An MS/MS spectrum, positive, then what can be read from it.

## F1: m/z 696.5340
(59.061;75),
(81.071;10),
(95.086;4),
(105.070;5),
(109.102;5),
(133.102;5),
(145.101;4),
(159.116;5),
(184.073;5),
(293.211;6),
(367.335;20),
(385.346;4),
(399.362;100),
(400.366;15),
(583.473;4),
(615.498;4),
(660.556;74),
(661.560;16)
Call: Fragments with one fitting formula: 105.070 C8H9+, 81.071 C6H9+, 59.061 C2H7N2+. No confident formula. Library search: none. RT = 9.6 min

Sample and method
Organism: Homo sapiens
Material: plasma
Extract: chloroform/methanol (2:1)
Project: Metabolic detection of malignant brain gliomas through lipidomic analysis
